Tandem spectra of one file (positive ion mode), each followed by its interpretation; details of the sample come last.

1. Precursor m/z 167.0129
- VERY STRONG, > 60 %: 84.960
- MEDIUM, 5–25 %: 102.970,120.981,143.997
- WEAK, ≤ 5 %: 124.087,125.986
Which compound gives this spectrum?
Likely inorganic or metal-containing ion. (p = 0.80). RT = 189 s

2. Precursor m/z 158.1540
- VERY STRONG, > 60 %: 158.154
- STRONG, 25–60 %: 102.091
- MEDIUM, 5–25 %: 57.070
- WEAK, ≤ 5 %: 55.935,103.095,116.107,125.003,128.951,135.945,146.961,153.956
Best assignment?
The ion is C9H20NO+. A better scan would help confirm this. (p = 0.98). RT = 197 s.
Peak assignments: 57.070 C4H9+ (C5H11NO lost) | 102.091 C5H12NO+ (C4H8 lost) | 158.154 C9H20NO+ precursor

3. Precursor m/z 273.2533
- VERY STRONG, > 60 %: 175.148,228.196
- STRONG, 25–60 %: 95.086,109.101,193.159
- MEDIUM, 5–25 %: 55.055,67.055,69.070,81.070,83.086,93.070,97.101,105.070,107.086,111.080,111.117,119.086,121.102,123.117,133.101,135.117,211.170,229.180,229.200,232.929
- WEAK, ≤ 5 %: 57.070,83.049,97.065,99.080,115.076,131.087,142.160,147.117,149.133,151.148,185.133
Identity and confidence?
Precursor loses C2H7N to 228.196. Small ions: 111.117 C8H15+, 97.101 C7H13+, 83.086 C6H11+, 69.070 C5H9+, 67.055 C5H7+, 55.055 C4H7+. Tentative formulas, best first: C15H33N2O2+ (score 0.14, explains 74%). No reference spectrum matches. RT = 193 s

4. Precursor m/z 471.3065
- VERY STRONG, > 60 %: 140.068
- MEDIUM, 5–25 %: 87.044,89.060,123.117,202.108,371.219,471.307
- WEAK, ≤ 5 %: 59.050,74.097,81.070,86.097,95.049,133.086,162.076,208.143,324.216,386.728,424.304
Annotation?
Best ion formula, uncertain: C24H43N2O7+. A better scan would help confirm this. Much of the strong signal is not assigned to this ion. RT = 182 s

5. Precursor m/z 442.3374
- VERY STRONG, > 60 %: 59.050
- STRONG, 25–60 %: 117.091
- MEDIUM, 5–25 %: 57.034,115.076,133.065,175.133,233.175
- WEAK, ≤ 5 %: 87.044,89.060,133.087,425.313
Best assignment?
Likely PPG (7), CC(O)COC(C)COC(C)COC(C)COC(C)COC(C)COC(C)CO (C21H44O8, [M+NH4]+). Likely class: Organooxygen compounds. (p = 0.86). RT = 181 s.
Ranked candidates for C21H44O8 [M+NH4]+: 86% PPG (7), CC(O)COC(C)COC(C)COC(C)COC(C)COC(C)COC(C)CO | 3% CC(O)COCC(C)OCC(C)OCC(C)OCC(C)OCC(C)OCC(C)O | 11% not listed
Peak assignments: 57.034 C3H5O+ | 59.050 C3H7O+ | 89.060 C4H9O2+ (*COC(C)CO) | 115.076 C6H11O2+ | 117.091 C6H13O2+ | 133.065 C9H9O+ | 175.133 C9H19O3+ | 233.175 C12H25O4+

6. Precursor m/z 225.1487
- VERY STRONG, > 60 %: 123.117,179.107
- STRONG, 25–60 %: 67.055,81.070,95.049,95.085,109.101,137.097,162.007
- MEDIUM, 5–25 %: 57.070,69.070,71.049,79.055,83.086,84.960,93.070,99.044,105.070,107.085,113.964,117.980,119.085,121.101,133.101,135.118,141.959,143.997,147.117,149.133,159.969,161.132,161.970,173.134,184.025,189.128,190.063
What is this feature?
Ion C13H21O3+, likely [M+H]+ of C13H20O3; structure open. (p = 0.80). RT = 188 s.
Peak assignments: 57.070 C4H9+ (C9H12O3 lost) | 67.055 C5H7+ (C8H14O3 lost) | 69.070 C5H9+ (C8H12O3 lost) | 71.049 C4H7O+ (C9H14O2 lost) | 79.055 C6H7+ (C7H14O3 lost) | 81.070 C6H9+ (C7H12O3 lost) | 83.086 C6H11+ (C7H10O3 lost) | 93.070 C7H9+ (C6H12O3 lost) | 95.049 C6H7O+ (C7H14O2 lost) | 95.085 C7H11+ (C6H10O3 lost) | 99.044 C5H7O2+ (C8H14O lost) | 105.070 C8H9+ (C5H12O3 lost) | 107.085 C8H11+ (C5H10O3 lost) | 109.101 C8H13+ (C5H8O3 lost) | 119.085 C9H11+ (C4H10O3 lost) | 121.101 C9H13+ (C4H8O3 lost) | 123.117 C9H15+ (C4H6O3 lost) | 133.101 C10H13+ (C3H8O3 lost) | 135.118 C10H15+ (C3H6O3 lost) | 137.097 C9H13O+ (C4H8O2 lost) | 147.117 C11H15+ (C2H6O3 lost) | 149.133 C11H17+ (C2H4O3 lost) | 161.132 C12H17+ (CH2O2 + H2O lost) | 179.107 C11H15O2+ (C2H6O lost) | 189.128 C13H17O+ (2 H2O lost)

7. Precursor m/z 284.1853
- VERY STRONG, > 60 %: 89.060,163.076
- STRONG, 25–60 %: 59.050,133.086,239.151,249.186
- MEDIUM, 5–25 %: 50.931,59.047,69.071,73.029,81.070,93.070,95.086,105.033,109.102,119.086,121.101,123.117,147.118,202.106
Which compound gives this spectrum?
The ion is C15H26NO4+. A better scan would help confirm this. (p = 0.97). RT = 185 s.
Peak assignments: 59.050 C3H7O+ | 69.071 C5H9+ | 73.029 C3H5O2+ | 81.070 C6H9+ | 93.070 C7H9+ (C8H17NO4 lost) | 95.086 C7H11+ (C8H15NO4 lost) | 105.033 C7H5O+ (C8H21NO3 lost) | 109.102 C8H13+ (C7H13NO4 lost) | 119.086 C9H11+ (C6H15NO4 lost) | 121.101 C9H13+ (C6H13NO4 lost) | 123.117 C9H15+ (C6H11NO4 lost) | 147.118 C11H15+ (C4H11NO4 lost) | 239.151 C13H21NO3+•

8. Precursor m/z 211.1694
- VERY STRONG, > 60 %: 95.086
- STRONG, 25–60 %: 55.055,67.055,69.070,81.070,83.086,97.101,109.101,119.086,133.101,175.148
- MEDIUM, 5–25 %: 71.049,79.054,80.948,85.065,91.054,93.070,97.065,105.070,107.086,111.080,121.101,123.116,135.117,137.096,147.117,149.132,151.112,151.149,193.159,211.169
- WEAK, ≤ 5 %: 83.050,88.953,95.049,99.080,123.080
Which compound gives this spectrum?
Probably FA 13:1;O, C13H24O3, as [M+H-H2O]+. (p = 0.74). RT = 197 s.
Peak assignments: 55.055 C4H7+ (C9H16O2 lost) | 67.055 C5H7+ (C8H16O2 lost) | 69.070 C5H9+ (C8H14O2 lost) | 71.049 C4H7O+ (C9H16O lost) | 79.054 C6H7+ (C7H16O2 lost) | 81.070 C6H9+ (C7H14O2 lost) | 83.050 C5H7O+ (C8H16O lost) | 83.086 C6H11+ (C7H12O2 lost) | 85.065 C5H9O+ (C8H14O lost) | 91.054 C7H7+ (C6H16O2 lost) | 93.070 C7H9+ (C6H14O2 lost) | 95.086 C7H11+ (C6H12O2 lost) | 97.065 C6H9O+ (C7H14O lost) | 97.101 C7H13+ (C6H10O2 lost) | 105.070 C8H9+ (C5H14O2 lost) | 107.086 C8H11+ (C5H12O2 lost) | 109.101 C8H13+ (C5H10O2 lost) | 111.080 C7H11O+ (C6H12O lost) | 121.101 C9H13+ (C4H10O2 lost) | 123.116 C9H15+ (C4H8O2 lost) | 133.101 C10H13+ (C3H10O2 lost) | 135.117 C10H15+ (C3H8O2 lost) | 137.096 C9H13O+ (C4H10O lost) | 147.117 C11H15+ (C2H8O2 lost) | 149.132 C11H17+ (C2H6O2 lost) | 151.112 C10H15O+ (C3H8O lost) | 151.149 C11H19+ (C2H4O2 lost) | 175.148 C13H19+ (2 H2O lost) | 193.159 C13H21O+ (H2O lost) | 211.169 C13H23O2+ precursor

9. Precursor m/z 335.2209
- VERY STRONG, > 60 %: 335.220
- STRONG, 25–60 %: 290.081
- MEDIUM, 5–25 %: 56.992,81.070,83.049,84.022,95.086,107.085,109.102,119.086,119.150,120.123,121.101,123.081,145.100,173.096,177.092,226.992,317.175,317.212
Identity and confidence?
Precursor loses H2O to 317.212. Small ions: 123.081 C8H11O+, 121.101 C9H13+, 119.086 C9H11+, 109.102 C8H13+, 107.085 C8H11+, 95.086 C7H11+, 83.049 C5H7O+, 81.070 C6H9+. No confident formula. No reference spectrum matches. RT = 186 s

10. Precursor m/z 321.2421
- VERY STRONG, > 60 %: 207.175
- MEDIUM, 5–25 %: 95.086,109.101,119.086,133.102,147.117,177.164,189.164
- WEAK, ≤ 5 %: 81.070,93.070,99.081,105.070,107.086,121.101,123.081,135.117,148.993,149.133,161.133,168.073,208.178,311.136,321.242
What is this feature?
Ion C20H33O3+, likely [M+H]+ of C20H32O3; structure open. Likely class: Prenol lipids. (p = 0.70). RT = 198 s.
Ranked candidates for C20H32O3 [M+H]+: 16% C=CC1(C)CC(=O)C2(O)C(C)(CCC3C(C)(C)CCCC32C)O1 | 84% not listed
Peak assignments: 95.086 C7H11+ | 107.086 C8H11+ | 109.101 C8H13+ | 119.086 C9H11+ | 133.102 C10H13+ (C10H20O3 lost) | 147.117 C11H15+ (C9H18O3 lost) | 177.164 C13H21+ (C7H12O3 lost) | 189.164 C14H21+ (C6H12O3 lost) | 207.175 C14H23O+ (C6H10O2 lost) | 321.242 C20H33O3+ precursor

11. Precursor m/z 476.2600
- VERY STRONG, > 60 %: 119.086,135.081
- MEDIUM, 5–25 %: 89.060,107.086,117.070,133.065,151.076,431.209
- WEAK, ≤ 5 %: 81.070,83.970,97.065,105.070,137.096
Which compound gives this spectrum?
Small ions: 135.081 C9H11O+, 119.086 C9H11+, 117.070 C9H9+, 107.086 C8H11+, 89.060 C4H9O2+. Tentative formulas, best first: C21H38N3O9+ (score 0.18, explains 91%); C33H34NO2+ (score 0.11, explains 91%). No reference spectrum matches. RT = 190 s

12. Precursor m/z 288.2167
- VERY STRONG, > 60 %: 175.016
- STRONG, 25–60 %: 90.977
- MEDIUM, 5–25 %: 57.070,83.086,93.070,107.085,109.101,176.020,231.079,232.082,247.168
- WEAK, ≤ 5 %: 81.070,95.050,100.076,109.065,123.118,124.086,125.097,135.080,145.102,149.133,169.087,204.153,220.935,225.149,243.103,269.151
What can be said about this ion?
Best ion formula, uncertain: C15H30NO4+. A better scan would help confirm this. Much of the strong signal is not assigned to this ion. RT = 186 s

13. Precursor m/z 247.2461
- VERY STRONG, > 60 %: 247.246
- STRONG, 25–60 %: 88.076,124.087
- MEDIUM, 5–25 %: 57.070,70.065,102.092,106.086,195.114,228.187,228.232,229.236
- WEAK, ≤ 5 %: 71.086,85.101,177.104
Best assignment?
The ion is C14H32NO2+. What was isolated is the M+1 isotope of that ion. (p = 0.95). RT = 181 s

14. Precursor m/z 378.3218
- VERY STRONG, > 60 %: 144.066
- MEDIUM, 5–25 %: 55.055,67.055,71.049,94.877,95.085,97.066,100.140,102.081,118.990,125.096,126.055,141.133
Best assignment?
Best ion formula, uncertain: C20H44NO5+. A better scan would help confirm this. (p = 0.76). RT = 183 s.
Peak assignments: 55.055 C4H7+ | 67.055 C5H7+ | 71.049 C4H7O+ | 95.085 C7H11+ | 97.066 C6H9O+ | 125.096 C8H13O+

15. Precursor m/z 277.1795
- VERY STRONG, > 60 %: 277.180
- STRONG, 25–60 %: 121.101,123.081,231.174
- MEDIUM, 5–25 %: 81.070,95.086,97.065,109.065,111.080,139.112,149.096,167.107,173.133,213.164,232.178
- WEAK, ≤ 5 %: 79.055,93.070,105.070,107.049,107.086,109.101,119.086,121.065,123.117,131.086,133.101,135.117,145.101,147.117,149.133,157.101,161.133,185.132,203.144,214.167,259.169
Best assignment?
[M+H]+ of C17H24O3; best candidate, uncertain: 13-Keto-8(14)-Podocarpen-18-oic acid, CC1(C(=O)O)CCCC2(C)C3CCC(=O)C=C3CCC12. (p = 0.61). RT = 192 s.
Ranked candidates for C17H24O3 [M+H]+: 61% 13-Keto-8(14)-Podocarpen-18-oic acid, CC1(C(=O)O)CCCC2(C)C3CCC(=O)C=C3CCC12 | 4% CC1(C(=O)O)CCC2C(CCC3=CC(=O)CCC32C)C1 | 3% CC(C)=C1CC(C)(C(=O)O)C23CCCC12CC(=O)CC3 | 32% not listed
Peak assignments: 81.070 C6H9+ (C11H16O3 lost) | 93.070 C7H9+ (C10H16O3 lost) | 95.086 C7H11+ (C10H14O3 lost) | 97.065 C6H9O+ (C11H16O2 lost) | 105.070 C8H9+ (C9H16O3 lost) | 107.049 C7H7O+ (C10H18O2 lost) | 107.086 C8H11+ (C9H14O3 lost) | 109.065 C7H9O+ (C10H16O2 lost) | 109.101 C8H13+ (C9H12O3 lost) | 111.080 C7H11O+ (C10H14O2 lost) | 121.065 C8H9O+ (C9H16O2 lost) | 121.101 C9H13+ (C8H12O3 lost) | 123.081 C8H11O+ (C9H14O2 lost) | 123.117 C9H15+ (C8H10O3 lost) | 131.086 C10H11+ (C7H14O3 lost) | 135.117 C10H15+ (C7H10O3 lost) | 139.112 C9H15O+ (C8H10O2 lost) | 147.117 C11H15+ (C6H10O3 lost) | 149.096 C10H13O+ (C7H12O2 lost) | 149.133 C11H17+ (C6H8O3 lost) | 157.101 C12H13+ (C5H12O3 lost) | 161.133 C12H17+ (C5H8O3 lost) | 167.107 C10H15O2+ (C7H10O lost) | 173.133 C13H17+ (C4H8O3 lost) | 203.144 C14H19O+ (C3H6O2 lost) | 213.164 C16H21+ (CH2O2 + H2O lost) | 231.174 C16H23O+ (CH2O2 lost) | 259.169 C17H23O2+ (H2O lost) | 277.180 C17H25O3+ precursor

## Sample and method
Source given for the study: environmental samples
Instrument: Q Exactive
Study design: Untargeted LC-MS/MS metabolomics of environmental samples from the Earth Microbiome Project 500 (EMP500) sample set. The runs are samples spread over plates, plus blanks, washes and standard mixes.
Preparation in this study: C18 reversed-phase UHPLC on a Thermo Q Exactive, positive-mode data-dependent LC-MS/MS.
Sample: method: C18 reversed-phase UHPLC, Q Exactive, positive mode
Project: EMP 500 Metabolomics
Keywords: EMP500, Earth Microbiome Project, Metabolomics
